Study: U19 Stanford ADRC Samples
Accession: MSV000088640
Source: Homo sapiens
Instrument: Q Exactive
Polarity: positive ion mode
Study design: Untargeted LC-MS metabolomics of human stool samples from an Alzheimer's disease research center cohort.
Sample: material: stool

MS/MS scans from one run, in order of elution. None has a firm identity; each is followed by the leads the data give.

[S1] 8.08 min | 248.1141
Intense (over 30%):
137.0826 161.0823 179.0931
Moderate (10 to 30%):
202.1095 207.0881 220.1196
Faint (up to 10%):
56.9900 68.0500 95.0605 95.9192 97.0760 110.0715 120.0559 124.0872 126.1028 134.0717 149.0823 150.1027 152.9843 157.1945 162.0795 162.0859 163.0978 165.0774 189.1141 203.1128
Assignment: Best ion formula, uncertain: C11H14N5O2+.
Fragment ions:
- 95.0605 C5H7N2+
- 110.0715 C5H8N3+
- 120.0559 C6H6N3+
- 124.0872 C6H10N3+
- 134.0717 C7H8N3+
- 137.0826 C6H9N4+
- 149.0823 C7H9N4+
- 150.1027 C8H12N3+
- 161.0823 C8H9N4+
- 163.0978 C8H11N4+
- 165.0774 C7H9N4O+
- 179.0931 C8H11N4O+
- 202.1095 C10H12N5+
- 207.0881 C9H11N4O2+
- 220.1196 C10H14N5O+

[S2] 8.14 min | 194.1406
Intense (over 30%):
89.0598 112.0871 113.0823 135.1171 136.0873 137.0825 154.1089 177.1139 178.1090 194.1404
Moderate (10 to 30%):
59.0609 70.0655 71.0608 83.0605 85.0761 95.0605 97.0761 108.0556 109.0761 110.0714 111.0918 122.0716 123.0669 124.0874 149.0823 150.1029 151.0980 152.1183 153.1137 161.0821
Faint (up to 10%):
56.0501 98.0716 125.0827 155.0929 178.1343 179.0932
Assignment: Best ion formula, uncertain: C9H16N5+.
Fragment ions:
- 56.0501 C3H6N+
- 59.0609 C2H7N2+
- 70.0655 C4H8N+
- 71.0608 C3H7N2+
- 83.0605 C4H7N2+
- 85.0761 C4H9N2+
- 95.0605 C5H7N2+
- 97.0761 C5H9N2+
- 98.0716 C4H8N3+
- 108.0556 C5H6N3+
- 109.0761 C6H9N2+
- 110.0714 C5H8N3+
- 111.0918 C6H11N2+
- 112.0871 C5H10N3+
- 113.0823 C4H9N4+
- 122.0716 C6H8N3+
- 123.0669 C5H7N4+
- 124.0874 C6H10N3+
- 125.0827 C5H9N4+
- 136.0873 C7H10N3+
- 137.0825 C6H9N4+
- 149.0823 C7H9N4+
- 150.1029 C8H12N3+
- 151.0980 C7H11N4+
- 152.1183 C8H14N3+
- 153.1137 C7H13N4+
- 154.1089 C6H12N5+
- 178.1090 C8H12N5+
- 194.1404 C9H16N5+ precursor

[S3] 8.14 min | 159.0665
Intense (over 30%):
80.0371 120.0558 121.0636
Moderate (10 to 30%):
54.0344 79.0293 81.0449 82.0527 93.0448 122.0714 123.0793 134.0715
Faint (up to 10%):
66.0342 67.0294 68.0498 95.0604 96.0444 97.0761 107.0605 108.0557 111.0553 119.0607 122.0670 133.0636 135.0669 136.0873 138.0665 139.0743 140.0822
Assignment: Ranked ion formulas (unconfirmed): C8H7N4+, score 0.88. If C8H7N4+: peaks explained: 120.0558 C6H6N3+, 93.0448 C5H5N2+, 81.0449 C4H5N2+, 79.0293 C4H3N2+, 54.0344 C3H4N+. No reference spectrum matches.

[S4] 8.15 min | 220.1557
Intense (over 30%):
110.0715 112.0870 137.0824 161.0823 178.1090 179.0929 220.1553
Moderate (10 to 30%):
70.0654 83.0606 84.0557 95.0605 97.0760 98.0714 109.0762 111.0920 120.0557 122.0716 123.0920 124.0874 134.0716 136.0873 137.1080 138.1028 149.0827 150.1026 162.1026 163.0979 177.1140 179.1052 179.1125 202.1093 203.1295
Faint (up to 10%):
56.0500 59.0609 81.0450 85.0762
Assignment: Best ion formula, uncertain: C11H18N5+.
Fragment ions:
- 56.0500 C3H6N+
- 59.0609 C2H7N2+
- 70.0654 C4H8N+
- 81.0450 C4H5N2+
- 83.0606 C4H7N2+
- 84.0557 C3H6N3+
- 85.0762 C4H9N2+
- 95.0605 C5H7N2+
- 97.0760 C5H9N2+
- 98.0714 C4H8N3+
- 109.0762 C6H9N2+
- 110.0715 C5H8N3+
- 111.0920 C6H11N2+
- 112.0870 C5H10N3+
- 120.0557 C6H6N3+
- 122.0716 C6H8N3+
- 123.0920 C7H11N2+
- 124.0874 C6H10N3+
- 134.0716 C7H8N3+
- 136.0873 C7H10N3+
- 137.0824 C6H9N4+
- 137.1080 C8H13N2+
- 138.1028 C7H12N3+
- 149.0827 C7H9N4+
- 150.1026 C8H12N3+
- 161.0823 C8H9N4+
- 162.1026 C9H12N3+
- 163.0979 C8H11N4+
- 178.1090 C8H12N5+
- 203.1295 C11H15N4+
- 220.1553 C11H18N5+ precursor

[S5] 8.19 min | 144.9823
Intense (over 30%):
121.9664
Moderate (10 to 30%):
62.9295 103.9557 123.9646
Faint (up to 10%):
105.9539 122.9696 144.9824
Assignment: Likely inorganic or metal-containing ion.

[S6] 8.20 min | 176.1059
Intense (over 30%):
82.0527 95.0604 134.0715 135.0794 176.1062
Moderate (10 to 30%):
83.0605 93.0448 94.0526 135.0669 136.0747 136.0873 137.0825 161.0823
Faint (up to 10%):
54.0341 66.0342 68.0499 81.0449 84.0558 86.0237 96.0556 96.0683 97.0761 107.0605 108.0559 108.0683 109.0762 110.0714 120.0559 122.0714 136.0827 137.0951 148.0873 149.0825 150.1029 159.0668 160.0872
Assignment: Low-mass fragments fit 161.0823 C8H9N4+, 149.0825 C7H9N4+, 148.0873 C8H10N3+, 137.0825 C6H9N4+, 136.0873 C7H10N3+, 135.0669 C6H7N4+, 134.0715 C7H8N3+, 122.0714 C6H8N3+, 120.0559 C6H6N3+, 110.0714 C5H8N3+, 108.0559 C5H6N3+, 107.0605 C6H7N2+, 68.0499 C4H6N+, 54.0341 C3H4N+. Formula: undetermined. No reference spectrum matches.

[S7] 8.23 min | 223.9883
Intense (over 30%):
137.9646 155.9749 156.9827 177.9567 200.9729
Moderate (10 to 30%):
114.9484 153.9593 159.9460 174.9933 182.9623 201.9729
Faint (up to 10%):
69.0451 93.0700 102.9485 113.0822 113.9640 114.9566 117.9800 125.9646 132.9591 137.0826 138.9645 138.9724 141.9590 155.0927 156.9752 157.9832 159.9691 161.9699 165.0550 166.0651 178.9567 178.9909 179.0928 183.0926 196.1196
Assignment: Likely inorganic or metal-containing ion.

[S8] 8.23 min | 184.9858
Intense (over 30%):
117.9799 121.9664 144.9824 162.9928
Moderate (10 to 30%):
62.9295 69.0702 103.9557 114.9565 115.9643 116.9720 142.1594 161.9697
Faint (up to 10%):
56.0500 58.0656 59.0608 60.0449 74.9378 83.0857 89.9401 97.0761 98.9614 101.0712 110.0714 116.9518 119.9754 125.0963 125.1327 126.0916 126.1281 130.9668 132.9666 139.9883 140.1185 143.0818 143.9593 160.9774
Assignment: Likely inorganic or metal-containing ion. This scan alone may not settle the call.

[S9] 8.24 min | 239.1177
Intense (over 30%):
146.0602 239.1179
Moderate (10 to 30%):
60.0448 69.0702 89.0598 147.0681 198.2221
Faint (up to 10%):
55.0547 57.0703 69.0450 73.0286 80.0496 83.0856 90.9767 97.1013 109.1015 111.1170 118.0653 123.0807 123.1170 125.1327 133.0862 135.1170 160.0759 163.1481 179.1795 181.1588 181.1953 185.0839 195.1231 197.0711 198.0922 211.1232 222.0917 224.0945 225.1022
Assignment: Best ion formula, uncertain: C15H15N2O+. This scan alone may not settle the call.
Fragment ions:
- 55.0547 C4H7+
- 57.0703 C4H9+
- 60.0448 C2H6NO+
- 69.0450 C3H5N2+
- 69.0702 C5H9+
- 80.0496 C5H6N+
- 118.0653 C8H8N+
- 123.0807 C8H11O+
- 146.0602 C9H8NO+
- 147.0681 C9H9NO+•
- 160.0759 C10H10NO+
- 185.0839 C12H11NO+•
- 197.0711 C12H9N2O+
- 198.0922 C13H12NO+
- 211.1232 C14H15N2+
- 222.0917 C15H12NO+
- 224.0945 C14H12N2O+•
- 225.1022 C14H13N2O+
- 239.1179 C15H15N2O+ precursor

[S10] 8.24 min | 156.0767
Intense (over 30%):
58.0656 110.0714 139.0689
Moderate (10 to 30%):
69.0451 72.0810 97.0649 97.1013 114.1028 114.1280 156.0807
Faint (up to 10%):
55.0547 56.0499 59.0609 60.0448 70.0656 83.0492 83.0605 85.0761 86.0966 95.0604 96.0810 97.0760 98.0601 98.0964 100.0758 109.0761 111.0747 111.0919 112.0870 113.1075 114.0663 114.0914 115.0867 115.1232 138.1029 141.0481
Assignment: [M+H]+ of C6H9N3O2; best candidate, uncertain: histidine, NC(Cc1c[nH]cn1)C(=O)O.
Ranked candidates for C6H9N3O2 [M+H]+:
- histidine, NC(Cc1c[nH]cn1)C(=O)O (55%)
- none of these (45%)
Fragment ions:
- 55.0547 C4H7+
- 56.0499 C3H6N+
- 58.0656 C3H8N+
- 59.0609 C2H7N2+
- 60.0448 C2H6NO+
- 69.0451 C3H5N2+
- 70.0656 C4H8N+
- 72.0810 C4H10N+
- 83.0492 C5H7O+
- 83.0605 C4H7N2+
- 97.0760 C5H9N2+
- 110.0714 C5H8N3+
- 112.0870 C5H10N3+

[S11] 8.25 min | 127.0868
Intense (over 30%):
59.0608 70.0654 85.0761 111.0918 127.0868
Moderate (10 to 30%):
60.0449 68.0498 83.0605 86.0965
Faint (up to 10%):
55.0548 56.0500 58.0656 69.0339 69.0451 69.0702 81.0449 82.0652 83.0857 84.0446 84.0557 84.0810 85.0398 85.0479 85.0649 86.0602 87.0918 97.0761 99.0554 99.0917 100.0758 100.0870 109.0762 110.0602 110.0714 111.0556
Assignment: Composition C6H11N2O+; not identified further.
Fragment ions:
- 58.0656 C3H8N+
- 59.0608 C2H7N2+
- 60.0449 C2H6NO+
- 68.0498 C4H6N+
- 69.0339 C4H5O+
- 69.0702 C5H9+
- 70.0654 C4H8N+
- 81.0449 C4H5N2+
- 82.0652 C5H8N+
- 83.0605 C4H7N2+
- 84.0446 C4H6NO+
- 84.0810 C5H10N+
- 85.0649 C5H9O+
- 85.0761 C4H9N2+
- 86.0602 C4H8NO+
- 99.0917 C5H11N2+
- 100.0758 C5H10NO+
- 109.0762 C6H9N2+
- 110.0602 C6H8NO+
- 111.0556 C5H7N2O+
- 127.0868 C6H11N2O+ precursor

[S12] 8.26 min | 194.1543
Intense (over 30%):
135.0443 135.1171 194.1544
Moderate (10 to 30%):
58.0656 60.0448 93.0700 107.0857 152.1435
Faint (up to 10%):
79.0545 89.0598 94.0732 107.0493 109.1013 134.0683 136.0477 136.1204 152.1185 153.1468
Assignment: C12H20NO+; most likely C12H19NO as [M+H]+. No structure assigned.
Ranked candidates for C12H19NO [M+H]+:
- N-(1-adamantyl)acetamide, CC(=O)NC12CC3CC(CC(C3)C1)C2 (6%)
- N-(4,7,7-trimethyl-3-bicyclo[4.1.0]hept-4-enyl)acetamide, CC(=O)NC1CC2C(C=C1C)C2(C)C (4%)
- none of these (90%)
Fragment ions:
- 58.0656 C3H8N+
- 60.0448 C2H6NO+
- 93.0700 C7H9+
- 107.0857 C8H11+
- 109.1013 C8H13+
- 135.1171 C10H15+
- 152.1435 C10H18N+
- 194.1544 C12H20NO+ precursor

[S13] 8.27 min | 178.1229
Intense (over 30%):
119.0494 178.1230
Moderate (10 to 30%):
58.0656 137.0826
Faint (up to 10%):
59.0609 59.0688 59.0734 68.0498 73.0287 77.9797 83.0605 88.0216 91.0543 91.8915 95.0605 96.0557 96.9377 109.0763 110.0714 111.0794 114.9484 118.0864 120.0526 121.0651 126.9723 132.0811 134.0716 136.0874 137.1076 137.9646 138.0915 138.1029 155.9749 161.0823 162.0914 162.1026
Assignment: C11H16NO+; most likely C11H16NO as [M]+. No structure assigned.
Ranked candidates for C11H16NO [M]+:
- trimethyl(phenacyl)azanium, C[N+](C)(C)CC(=O)c1ccccc1 (32%)
- (3-formylphenyl)methyl-trimethylazanium, C[N+](C)(C)Cc1cccc(C=O)c1 (4%)
- (2-formylphenyl)methyl-trimethylazanium, C[N+](C)(C)Cc1ccccc1C=O (3%)
- none of these (61%)
Fragment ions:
- 58.0656 C3H8N+
- 91.0543 C7H7+
- 119.0494 C8H7O+
- 121.0651 C8H9O+
- 132.0811 C9H10N+
- 138.0915 C8H12NO+
- 162.0914 C10H12NO+
- 178.1230 C11H16NO+ precursor

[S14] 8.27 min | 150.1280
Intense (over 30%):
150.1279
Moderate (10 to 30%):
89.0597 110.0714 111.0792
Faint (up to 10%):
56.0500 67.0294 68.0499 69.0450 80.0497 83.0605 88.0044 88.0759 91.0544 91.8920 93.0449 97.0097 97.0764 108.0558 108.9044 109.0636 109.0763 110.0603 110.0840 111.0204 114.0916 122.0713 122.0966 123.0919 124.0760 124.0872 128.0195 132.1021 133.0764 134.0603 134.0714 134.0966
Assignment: Best ion formula, uncertain: C10H16N+.

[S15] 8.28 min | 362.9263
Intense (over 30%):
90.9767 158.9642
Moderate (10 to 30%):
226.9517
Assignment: Reads as salt cluster ion (C5H5O10Na6+).

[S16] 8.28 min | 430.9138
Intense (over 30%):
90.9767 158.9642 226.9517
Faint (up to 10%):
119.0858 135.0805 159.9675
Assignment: Reads as salt cluster ion (C6H6O12Na7+).
